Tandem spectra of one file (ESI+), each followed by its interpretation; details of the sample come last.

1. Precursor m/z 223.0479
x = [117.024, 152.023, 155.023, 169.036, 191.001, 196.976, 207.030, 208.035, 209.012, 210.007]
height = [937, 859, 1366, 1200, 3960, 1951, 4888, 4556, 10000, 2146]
Reads as metal adduct ion. Confidence 0.53. RT 607 s.

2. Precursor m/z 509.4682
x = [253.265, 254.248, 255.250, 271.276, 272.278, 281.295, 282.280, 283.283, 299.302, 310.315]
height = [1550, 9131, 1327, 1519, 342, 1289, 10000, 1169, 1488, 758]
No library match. Tentative formulas, best first: C31H61N2O3+ (57% of fragment height). If right, neutral C31H60N2O3, [M+H]+. If C31H61N2O3+: peaks explained: 282.280 C18H36NO+, 281.295 C18H37N2+, 271.276 C16H35N2O+, 254.248 C16H32NO+, 253.265 C16H33N2+. RT 705 s.

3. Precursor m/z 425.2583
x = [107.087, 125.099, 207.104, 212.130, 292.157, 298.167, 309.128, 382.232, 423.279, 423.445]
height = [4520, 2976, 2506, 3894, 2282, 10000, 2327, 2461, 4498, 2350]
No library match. No confident formula. Small ions: 107.087 C8H11+. RT 721 s.

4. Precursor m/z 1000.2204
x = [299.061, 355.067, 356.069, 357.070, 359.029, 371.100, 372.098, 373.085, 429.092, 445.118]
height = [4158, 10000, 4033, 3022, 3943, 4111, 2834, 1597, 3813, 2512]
Reads as siloxane background ion. Confidence 0.95. RT 805 s.

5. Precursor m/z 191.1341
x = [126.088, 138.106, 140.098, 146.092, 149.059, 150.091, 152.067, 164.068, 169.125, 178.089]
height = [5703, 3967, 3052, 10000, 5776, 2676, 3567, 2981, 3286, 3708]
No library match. No confident formula. RT 856 s.

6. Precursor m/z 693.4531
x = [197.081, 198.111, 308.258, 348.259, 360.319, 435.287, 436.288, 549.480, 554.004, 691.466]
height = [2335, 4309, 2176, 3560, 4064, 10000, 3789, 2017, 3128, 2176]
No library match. No confident formula. RT 1184 s.

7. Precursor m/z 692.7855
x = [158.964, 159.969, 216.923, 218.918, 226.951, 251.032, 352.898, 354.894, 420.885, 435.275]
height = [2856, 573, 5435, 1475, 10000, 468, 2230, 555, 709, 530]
Reads as inorganic or metal-containing ion. Confidence 0.80. RT 1212 s.

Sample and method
Study organism: Colostethus panamansis
Instrument: maXis
Sample metadata: medium: R2A broth; extract: ethyl acetate; setting: dorsal skin
Data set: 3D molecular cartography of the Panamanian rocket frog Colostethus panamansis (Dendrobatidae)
